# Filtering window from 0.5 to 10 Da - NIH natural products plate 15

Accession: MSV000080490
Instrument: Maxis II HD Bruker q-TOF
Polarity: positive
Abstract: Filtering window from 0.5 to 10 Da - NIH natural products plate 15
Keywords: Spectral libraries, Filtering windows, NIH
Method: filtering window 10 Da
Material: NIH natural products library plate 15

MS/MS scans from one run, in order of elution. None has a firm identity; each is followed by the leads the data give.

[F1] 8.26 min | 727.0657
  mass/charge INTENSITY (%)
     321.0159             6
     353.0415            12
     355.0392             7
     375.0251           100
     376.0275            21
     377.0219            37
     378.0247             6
C32H26Cl2NaO14+; most likely C16H13ClO7 as [2M+Na]+. No structure assigned. Another ion of the same compound would help confirm this.

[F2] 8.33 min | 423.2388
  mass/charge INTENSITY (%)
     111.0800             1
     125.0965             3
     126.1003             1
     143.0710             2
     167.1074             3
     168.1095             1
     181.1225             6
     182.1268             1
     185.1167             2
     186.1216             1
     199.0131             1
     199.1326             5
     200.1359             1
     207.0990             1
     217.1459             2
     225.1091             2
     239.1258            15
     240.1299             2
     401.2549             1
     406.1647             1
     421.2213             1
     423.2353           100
Peaks explained: 239.1258 C11H20NaO4+, 199.1326 C11H19O3+, 181.1225 C11H17O2+, 125.0965 C8H13O+. [M+Na]+ of C21H36O7; best candidate, uncertain: Bonactin, CCC(O)CC1CCC(C(C)C(=O)OC(C)CC2CCC(C(C)C(=O)O)O2)O1.
Structure candidates for C21H36O7 [M+Na]+, most likely first: Bonactin, CCC(O)CC1CCC(C(C)C(=O)OC(C)CC2CCC(C(C)C(=O)O)O2)O1 0.54 | Feigrisolide C, CCC(O)CC1CCC(O)C(C)C(=O)OC(C)CC2CCC(O2)C(C)C(=O)O1 0.19 | homononactyl nonactate, CCC(CC1CCC(C(C)C(=O)O)O1)OC(=O)C(C)C1CCC(CC(C)O)O1 0.07 | other 0.20

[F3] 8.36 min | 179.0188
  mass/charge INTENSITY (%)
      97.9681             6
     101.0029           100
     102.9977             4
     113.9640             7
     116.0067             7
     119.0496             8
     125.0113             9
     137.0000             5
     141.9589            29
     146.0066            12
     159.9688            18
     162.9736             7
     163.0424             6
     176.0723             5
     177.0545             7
Composition C4H12NaO2S2+; not identified further. A better scan would help confirm this.

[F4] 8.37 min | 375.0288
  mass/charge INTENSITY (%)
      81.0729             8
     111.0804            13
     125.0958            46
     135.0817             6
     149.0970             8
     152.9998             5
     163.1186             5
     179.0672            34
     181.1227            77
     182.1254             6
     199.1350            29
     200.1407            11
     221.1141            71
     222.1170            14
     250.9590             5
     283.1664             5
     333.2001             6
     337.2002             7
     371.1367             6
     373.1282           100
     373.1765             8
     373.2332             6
Low-mass fragments fit 149.0970 C10H13O+.

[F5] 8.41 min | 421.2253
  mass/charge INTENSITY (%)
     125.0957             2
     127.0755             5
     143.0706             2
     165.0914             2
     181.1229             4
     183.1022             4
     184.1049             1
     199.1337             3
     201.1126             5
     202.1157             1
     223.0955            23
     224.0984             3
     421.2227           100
Tentatively CCC(CC1CCC(C(C)C(=O)O)O1)OC(=O)C(C)C1CCC(CC(C)=O)O1 or a related isomer (C21H34O7, [M+Na]+).
Structure candidates for C21H34O7 [M+Na]+, most likely first: CCC(CC1CCC(C(C)C(=O)O)O1)OC(=O)C(C)C1CCC(CC(C)=O)O1 0.30 | other 0.70

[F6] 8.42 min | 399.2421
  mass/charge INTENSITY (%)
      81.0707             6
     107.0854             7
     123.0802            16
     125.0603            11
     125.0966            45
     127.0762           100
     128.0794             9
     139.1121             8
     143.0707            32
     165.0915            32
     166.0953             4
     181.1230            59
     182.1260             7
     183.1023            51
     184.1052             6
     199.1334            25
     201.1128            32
Main product ions: 183.1023 C10H15O3+, 181.1230 C11H17O2+, 127.0762 C7H11O2+, 125.0966 C8H13O+. Likely CCC(CC1CCC(C(C)C(=O)O)O1)OC(=O)C(C)C1CCC(CC(C)=O)O1 (C21H34O7, [M+H]+). Likely class: Carboxylic acids and derivatives.
Structure candidates for C21H34O7 [M+H]+, most likely first: CCC(CC1CCC(C(C)C(=O)O)O1)OC(=O)C(C)C1CCC(CC(C)=O)O1 0.82 | other 0.18

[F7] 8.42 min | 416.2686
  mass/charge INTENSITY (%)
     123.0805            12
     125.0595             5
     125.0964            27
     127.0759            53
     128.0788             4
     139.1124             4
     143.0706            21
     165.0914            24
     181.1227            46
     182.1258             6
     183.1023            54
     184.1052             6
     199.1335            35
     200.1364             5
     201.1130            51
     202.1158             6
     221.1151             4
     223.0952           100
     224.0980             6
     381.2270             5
Likely CCC(CC1CCC(C(C)C(=O)O)O1)OC(=O)C(C)C1CCC(CC(C)=O)O1 (C21H34O7, [M+NH4]+). Likely class: Carboxylic acids and derivatives.
Structure candidates for C21H34O7 [M+NH4]+, most likely first: CCC(CC1CCC(C(C)C(=O)O)O1)OC(=O)C(C)C1CCC(CC(C)=O)O1 0.84 | other 0.16

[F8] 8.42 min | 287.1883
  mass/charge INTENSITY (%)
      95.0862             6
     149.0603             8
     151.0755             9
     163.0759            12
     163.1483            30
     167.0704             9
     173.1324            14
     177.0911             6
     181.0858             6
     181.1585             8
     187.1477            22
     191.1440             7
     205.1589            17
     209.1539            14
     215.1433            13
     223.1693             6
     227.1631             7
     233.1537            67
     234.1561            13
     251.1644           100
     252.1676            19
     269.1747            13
Peaks explained: 251.1644 C15H23O3+, 233.1537 C15H21O2+, 209.1539 C13H21O2+, 205.1589 C14H21O+, 187.1477 C14H19+, 163.1483 C12H19+. C15H27O5+; most likely C15H26O5 as [M+H]+. No structure assigned.

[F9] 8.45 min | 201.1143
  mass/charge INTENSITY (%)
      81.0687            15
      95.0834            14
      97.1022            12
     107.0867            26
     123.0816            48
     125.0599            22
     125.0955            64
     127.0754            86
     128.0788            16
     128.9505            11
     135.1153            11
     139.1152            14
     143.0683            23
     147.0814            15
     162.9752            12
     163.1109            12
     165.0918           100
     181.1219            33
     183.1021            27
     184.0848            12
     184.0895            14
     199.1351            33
Best ion formula, uncertain: C10H17O4+.

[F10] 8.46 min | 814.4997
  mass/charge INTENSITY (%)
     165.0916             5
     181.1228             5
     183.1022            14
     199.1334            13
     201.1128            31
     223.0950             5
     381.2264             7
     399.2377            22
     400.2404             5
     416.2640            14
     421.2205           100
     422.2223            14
C42H72NO14+; most likely C42H68O14 as [M+NH4]+. No structure assigned.

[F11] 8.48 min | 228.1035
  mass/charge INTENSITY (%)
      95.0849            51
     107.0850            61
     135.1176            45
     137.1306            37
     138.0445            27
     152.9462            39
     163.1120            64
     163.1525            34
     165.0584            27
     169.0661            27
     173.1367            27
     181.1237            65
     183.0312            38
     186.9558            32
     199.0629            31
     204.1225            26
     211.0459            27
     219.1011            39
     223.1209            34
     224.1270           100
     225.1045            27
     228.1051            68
Low-mass fragments fit 107.0850 C8H11+, 95.0849 C7H11+.

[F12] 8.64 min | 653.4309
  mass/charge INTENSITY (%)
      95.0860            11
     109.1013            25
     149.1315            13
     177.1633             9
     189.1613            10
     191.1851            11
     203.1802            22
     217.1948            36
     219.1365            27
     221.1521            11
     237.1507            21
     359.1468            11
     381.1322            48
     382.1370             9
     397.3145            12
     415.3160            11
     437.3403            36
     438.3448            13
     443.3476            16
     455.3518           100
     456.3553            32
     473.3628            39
Neutral losses: C6H12O6 to 473.3628. Low-mass fragments fit 109.1013 C8H13+, 95.0860 C7H11+.

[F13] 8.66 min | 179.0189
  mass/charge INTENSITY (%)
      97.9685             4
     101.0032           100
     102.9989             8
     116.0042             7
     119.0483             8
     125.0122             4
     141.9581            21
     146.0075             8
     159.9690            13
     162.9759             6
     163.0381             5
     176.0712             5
Composition C4H12NaO2S2+; not identified further. A better scan would help confirm this.

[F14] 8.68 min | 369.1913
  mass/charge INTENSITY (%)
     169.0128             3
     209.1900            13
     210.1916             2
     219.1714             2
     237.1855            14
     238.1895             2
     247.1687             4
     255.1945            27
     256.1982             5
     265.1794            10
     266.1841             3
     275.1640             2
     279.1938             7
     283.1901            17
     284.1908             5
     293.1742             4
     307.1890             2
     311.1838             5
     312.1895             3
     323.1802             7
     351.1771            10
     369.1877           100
Tentatively 3-Hydroxytetradecane-1,3,4-tricarboxylate, CCCCCCCCCCC(C(=O)O)C(O)(CCC(=O)O)C(=O)O or a related isomer (C17H30O7, [M+Na]+). Likely class: Carboxylic acids and derivatives.
Structure candidates for C17H30O7 [M+Na]+, most likely first: 3-Hydroxytetradecane-1,3,4-tricarboxylate, CCCCCCCCCCC(C(=O)O)C(O)(CCC(=O)O)C(=O)O 0.44 | 2-hydroxytetradecane-1,2,3-tricarboxylic acid, CCCCCCCCCCCC(C(=O)O)C(O)(CC(=O)O)C(=O)O 0.13 | 2,3-dihydroxy-2-tridecanoylbutanedioic acid, CCCCCCCCCCCCC(=O)C(O)(C(=O)O)C(O)C(=O)O 0.06 | 2-hydroxy-2-(2-oxo-2-undecoxyethyl)butanedioic acid, CCCCCCCCCCCOC(=O)CC(O)(CC(=O)O)C(=O)O 0.04 | 1-dodecoxyethane-1,1,2-tricarboxylic acid, CCCCCCCCCCCCOC(CC(=O)O)(C(=O)O)C(=O)O 0.03 | other 0.30

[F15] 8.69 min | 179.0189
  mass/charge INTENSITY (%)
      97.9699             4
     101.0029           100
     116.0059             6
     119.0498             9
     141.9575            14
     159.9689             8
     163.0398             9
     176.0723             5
Composition C4H12NaO2S2+; not identified further. A better scan would help confirm this.

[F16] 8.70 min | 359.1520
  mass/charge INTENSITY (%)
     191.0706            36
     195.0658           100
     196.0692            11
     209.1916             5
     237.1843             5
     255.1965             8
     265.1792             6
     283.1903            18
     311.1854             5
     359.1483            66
Composition C20H23O6+; not identified further. A better scan would help confirm this.

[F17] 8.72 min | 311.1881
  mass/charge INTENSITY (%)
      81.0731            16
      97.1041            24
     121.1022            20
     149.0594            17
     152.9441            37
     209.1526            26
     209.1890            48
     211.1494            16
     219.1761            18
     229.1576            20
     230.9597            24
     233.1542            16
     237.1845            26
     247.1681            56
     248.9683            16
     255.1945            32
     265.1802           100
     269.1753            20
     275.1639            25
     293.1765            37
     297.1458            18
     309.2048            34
Composition C17H27O5+; not identified further.

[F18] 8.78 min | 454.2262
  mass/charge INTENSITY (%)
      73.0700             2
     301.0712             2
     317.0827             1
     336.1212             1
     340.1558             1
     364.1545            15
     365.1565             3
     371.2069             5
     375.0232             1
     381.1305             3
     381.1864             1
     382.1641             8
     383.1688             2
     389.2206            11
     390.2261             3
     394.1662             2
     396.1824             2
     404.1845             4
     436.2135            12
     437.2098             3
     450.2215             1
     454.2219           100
C26H32NO6+; most likely C26H31NO6 as [M+H]+. No structure assigned.

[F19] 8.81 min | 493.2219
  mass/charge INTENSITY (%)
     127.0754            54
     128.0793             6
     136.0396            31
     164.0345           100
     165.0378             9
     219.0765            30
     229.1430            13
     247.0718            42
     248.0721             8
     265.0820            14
Fragments: 265.0820 C12H13N2O5+, 247.0718 C12H11N2O4+, 219.0765 C11H11N2O3+, 164.0345 C8H6NO3+, 136.0396 C7H6NO2+, 127.0754 C7H11O2+. C24H33N2O9+; most likely C24H32N2O9 as [M+H]+. No structure assigned. Likely class: Benzene and substituted derivatives.
Structure candidates for C24H32N2O9 [M+H]+, most likely first: CC=C(NC(=O)c1cccc(NC=O)c1O)C(=O)OC(C)C(OC(=O)C(C)CC)C(CC)C(=O)O 0.21 | Antimycin A5b, CCC1C(=O)OC(C)C(NC(=O)c2cccc(NC=O)c2O)C(=O)OC(C)C1OC(=O)CC(C)C 0.04 | other 0.75

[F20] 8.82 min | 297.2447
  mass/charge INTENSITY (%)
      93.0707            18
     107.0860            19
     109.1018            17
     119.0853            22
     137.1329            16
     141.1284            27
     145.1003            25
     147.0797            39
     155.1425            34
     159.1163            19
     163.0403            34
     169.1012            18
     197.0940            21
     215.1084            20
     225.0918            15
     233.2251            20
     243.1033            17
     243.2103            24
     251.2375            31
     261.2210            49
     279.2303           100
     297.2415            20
Composition C18H33O3+; not identified further.

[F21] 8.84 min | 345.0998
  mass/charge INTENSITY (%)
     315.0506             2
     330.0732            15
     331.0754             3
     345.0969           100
Tentatively Eupatilin, COc1ccc(-c2cc(=O)c3c(O)c(OC)c(O)cc3o2)cc1OC or a related isomer (C18H16O7, [M+H]+).

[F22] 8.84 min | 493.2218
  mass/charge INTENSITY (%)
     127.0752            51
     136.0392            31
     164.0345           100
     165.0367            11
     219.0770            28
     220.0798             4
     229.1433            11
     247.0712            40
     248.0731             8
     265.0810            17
C24H33N2O9+; most likely C24H32N2O9 as [M+H]+. No structure assigned. Likely class: Benzene and substituted derivatives.
Structure candidates for C24H32N2O9 [M+H]+, most likely first: CC=C(NC(=O)c1cccc(NC=O)c1O)C(=O)OC(C)C(OC(=O)C(C)CC)C(CC)C(=O)O 0.21 | Antimycin A5b, CCC1C(=O)OC(C)C(NC(=O)c2cccc(NC=O)c2O)C(=O)OC(C)C1OC(=O)CC(C)C 0.04 | other 0.75
